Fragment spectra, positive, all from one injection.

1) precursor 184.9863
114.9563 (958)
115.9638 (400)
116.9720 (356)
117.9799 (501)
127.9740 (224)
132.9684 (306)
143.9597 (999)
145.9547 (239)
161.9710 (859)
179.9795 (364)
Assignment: Reads as inorganic or metal-containing ion. Retention time: 450 s.

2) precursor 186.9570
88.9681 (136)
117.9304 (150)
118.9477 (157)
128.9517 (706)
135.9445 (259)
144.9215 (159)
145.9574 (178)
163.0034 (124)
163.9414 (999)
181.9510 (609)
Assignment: Reads as inorganic or metal-containing ion. A better scan would help confirm this. Retention time: 456 s.

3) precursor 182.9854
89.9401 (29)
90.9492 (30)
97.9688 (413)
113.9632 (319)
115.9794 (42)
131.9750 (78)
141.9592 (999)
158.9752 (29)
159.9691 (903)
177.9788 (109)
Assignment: Reads as inorganic or metal-containing ion. Retention time: 456 s.

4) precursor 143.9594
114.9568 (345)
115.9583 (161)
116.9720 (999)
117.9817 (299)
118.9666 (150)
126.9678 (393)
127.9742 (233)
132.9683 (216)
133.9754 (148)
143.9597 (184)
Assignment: Reads as inorganic or metal-containing ion. Retention time: 450 s.

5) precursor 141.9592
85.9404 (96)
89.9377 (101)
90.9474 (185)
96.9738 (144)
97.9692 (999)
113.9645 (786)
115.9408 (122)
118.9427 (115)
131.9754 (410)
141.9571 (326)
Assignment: Reads as inorganic or metal-containing ion. Retention time: 454 s.

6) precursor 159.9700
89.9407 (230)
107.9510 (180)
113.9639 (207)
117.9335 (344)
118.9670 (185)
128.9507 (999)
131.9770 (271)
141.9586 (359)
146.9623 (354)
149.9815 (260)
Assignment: Reads as inorganic or metal-containing ion. Retention time: 456 s.

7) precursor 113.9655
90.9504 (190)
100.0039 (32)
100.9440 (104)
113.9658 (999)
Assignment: Reads as inorganic or metal-containing ion. Retention time: 457 s.

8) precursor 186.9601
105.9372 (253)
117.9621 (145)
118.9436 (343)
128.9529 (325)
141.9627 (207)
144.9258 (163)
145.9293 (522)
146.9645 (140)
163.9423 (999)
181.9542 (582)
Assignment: Reads as inorganic or metal-containing ion. Retention time: 457 s.

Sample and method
Species: Homo sapiens
MS platform: maXis
Preparation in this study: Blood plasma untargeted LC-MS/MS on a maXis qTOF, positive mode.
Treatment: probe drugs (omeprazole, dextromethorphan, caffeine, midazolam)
Method: LC-MS/MS positive mode maXis
Time: 005 min after dosing
Material: blood plasma
Clinical group: before antibiotics
Data set: INN - Drug Metabolism Blood
